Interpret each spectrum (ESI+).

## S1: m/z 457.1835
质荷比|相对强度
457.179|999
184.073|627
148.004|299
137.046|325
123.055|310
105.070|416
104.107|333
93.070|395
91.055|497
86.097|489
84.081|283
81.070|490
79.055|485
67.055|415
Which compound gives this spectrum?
By mass alone: 105.070 C8H9+, 104.107 C5H14NO+, 93.070 C7H9+, 91.055 C7H7+, 86.097 C5H12N+, 84.081 C5H10N+, 81.070 C6H9+, 79.055 C6H7+, 67.055 C5H7+. Often a marker: 104.107 (choline), 91.055 (benzyl or tropylium), 84.081 (lysine or pipecolate immonium); isomers are possible. Eluted at 2.5 min.

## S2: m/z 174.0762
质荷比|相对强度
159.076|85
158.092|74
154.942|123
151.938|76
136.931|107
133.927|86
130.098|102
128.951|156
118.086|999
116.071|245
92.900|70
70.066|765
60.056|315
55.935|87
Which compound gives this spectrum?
By mass alone: 118.086 C5H12NO2+, 116.071 C5H10NO2+, 70.066 C4H8N+. Often a marker: 70.066 (proline immonium); isomers are possible. Eluted at 0.6 min.

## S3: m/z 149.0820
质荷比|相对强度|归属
149.082|999|C7H9N4+ (precursor)
122.071|332|C6H8N3+
111.079|335|
110.084|130|
110.072|180|C5H8N3+
109.076|156|C6H9N2+
108.069|141|C6H8N2+•
108.056|122|C5H6N3+
107.061|326|C6H7N2+
81.045|117|C4H5N2+
80.050|78|C5H6N+
68.050|157|C4H6N+
67.030|207|C3H3N2+
66.034|87|C4H4N+
Annotation?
Ion formula C7H9N4+; adduct and structure open. Eluted at 3.7 min.

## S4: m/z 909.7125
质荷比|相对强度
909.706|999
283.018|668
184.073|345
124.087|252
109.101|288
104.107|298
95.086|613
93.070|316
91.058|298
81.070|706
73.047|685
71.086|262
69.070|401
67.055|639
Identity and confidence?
By mass alone: 124.087 C6H10N3+, 109.101 C8H13+, 104.107 C5H14NO+, 95.086 C7H11+, 93.070 C7H9+, 81.070 C6H9+, 71.086 C5H11+, 69.070 C5H9+, 67.055 C5H7+. Often a marker: 104.107 (choline); isomers are possible. Eluted at 5.0 min.

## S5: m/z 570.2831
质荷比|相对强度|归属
568.338|75|
185.077|60|
184.073|999|C5H15NO4P+
125.000|260|C2H6O4P+
105.111|42|
104.107|582|C5H14NO+
98.985|60|H4O4P+
91.055|38|
88.040|35|
86.097|437|C5H12N+
79.055|30|
71.074|52|
67.055|39|
60.081|138|C3H10N+
Best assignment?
A weak lead: LPS 22:6, C28H44NO9P, [M+H]+. A better scan would help confirm this. Eluted at 3.0 min.

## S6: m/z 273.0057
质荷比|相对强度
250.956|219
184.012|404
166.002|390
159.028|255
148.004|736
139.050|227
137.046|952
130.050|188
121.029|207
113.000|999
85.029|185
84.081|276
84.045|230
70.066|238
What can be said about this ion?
By mass alone: 85.029 C4H5O2+, 70.066 C4H8N+. Often a marker: 70.066 (proline immonium); isomers are possible. Eluted at 0.4 min.

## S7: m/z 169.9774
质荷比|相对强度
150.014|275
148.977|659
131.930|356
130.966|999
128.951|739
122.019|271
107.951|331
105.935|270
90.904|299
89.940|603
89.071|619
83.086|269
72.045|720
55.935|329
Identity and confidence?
Likely inorganic or metal-containing ion. Eluted at 1.1 min.

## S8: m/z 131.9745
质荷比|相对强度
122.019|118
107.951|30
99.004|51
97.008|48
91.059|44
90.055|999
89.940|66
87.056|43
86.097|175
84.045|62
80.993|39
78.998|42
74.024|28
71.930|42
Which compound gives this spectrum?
Unknown. Eluted at 1.2 min.

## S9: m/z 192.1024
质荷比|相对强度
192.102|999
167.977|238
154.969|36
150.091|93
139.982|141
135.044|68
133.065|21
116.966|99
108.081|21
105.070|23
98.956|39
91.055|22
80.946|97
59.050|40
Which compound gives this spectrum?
Best ion formula, uncertain: C11H14NO2+. This ion alone may not settle the call. Eluted at 2.1 min.

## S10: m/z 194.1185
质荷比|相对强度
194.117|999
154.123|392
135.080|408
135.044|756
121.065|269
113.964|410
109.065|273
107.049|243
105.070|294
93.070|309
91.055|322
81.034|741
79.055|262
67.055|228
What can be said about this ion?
By mass alone: 109.065 C7H9O+, 107.049 C7H7O+, 105.070 C8H9+, 93.070 C7H9+, 91.055 C7H7+, 81.034 C5H5O+, 79.055 C6H7+, 67.055 C5H7+. Often a marker: 91.055 (benzyl or tropylium); isomers are possible. Eluted at 2.4 min.

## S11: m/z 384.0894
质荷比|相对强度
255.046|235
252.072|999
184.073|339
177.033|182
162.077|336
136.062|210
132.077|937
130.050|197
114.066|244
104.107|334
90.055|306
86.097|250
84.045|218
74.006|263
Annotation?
By mass alone: 130.050 C5H8NO3+, 114.066 C4H8N3O+, 104.107 C5H14NO+, 90.055 C3H8NO2+, 86.097 C5H12N+, 84.045 C4H6NO+. Often a marker: 104.107 (choline), 84.045 (glutamate or glutamine fragment); isomers are possible. Eluted at 0.5 min.

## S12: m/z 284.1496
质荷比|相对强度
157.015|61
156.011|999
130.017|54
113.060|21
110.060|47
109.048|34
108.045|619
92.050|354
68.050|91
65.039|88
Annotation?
By mass alone: 108.045 C6H6NO+, 92.050 C6H6N+, 68.050 C4H6N+, 65.039 C5H5+. Eluted at 2.3 min.

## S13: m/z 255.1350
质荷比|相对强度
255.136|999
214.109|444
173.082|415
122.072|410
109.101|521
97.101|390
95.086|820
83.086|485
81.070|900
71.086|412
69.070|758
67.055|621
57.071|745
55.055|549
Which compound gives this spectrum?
By mass alone: 122.072 C6H8N3+, 109.101 C8H13+, 97.101 C7H13+, 95.086 C7H11+, 83.086 C6H11+, 81.070 C6H9+, 71.086 C5H11+, 69.070 C5H9+, 67.055 C5H7+, 57.071 C4H9+, 55.055 C4H7+. Tentative formulas, best first: C13H15N6+ (score 0.40, explains 95%). Eluted at 5.3 min.

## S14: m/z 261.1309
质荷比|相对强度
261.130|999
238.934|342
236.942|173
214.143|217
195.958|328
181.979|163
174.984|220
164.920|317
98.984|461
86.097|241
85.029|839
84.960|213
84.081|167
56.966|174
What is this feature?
By mass alone: 86.097 C5H12N+, 84.081 C5H10N+. Often a marker: 86.097 (leucine or isoleucine immonium), 84.081 (lysine or pipecolate immonium); isomers are possible. Eluted at 0.7 min.

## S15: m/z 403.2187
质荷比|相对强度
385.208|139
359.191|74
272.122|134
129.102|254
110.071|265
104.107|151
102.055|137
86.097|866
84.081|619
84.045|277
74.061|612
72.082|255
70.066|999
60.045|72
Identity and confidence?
Neutral losses: H2O to 385.208. By mass alone: 110.071 C5H8N3+, 104.107 C5H14NO+, 102.055 C4H8NO2+, 86.097 C5H12N+, 84.081 C5H10N+, 84.045 C4H6NO+, 74.061 C3H8NO+, 72.082 C4H10N+, 70.066 C4H8N+, 60.045 C2H6NO+. Often a marker: 110.071 (histidine immonium), 104.107 (choline), 84.081 (lysine or pipecolate immonium); isomers are possible. Tentative formulas, best first: C17H31N4O7+ (score 0.45, explains 90%). Eluted at 2.0 min.

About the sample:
Sample origin: Mus musculus
Acquired on: Q Exactive
Material: heart slices
Latitude and longitude as deposited: 35.19 N, 97.44 W
Method: C8 column, positive mode, Q Exactive
Extract: methanol-water (1:1)
Title: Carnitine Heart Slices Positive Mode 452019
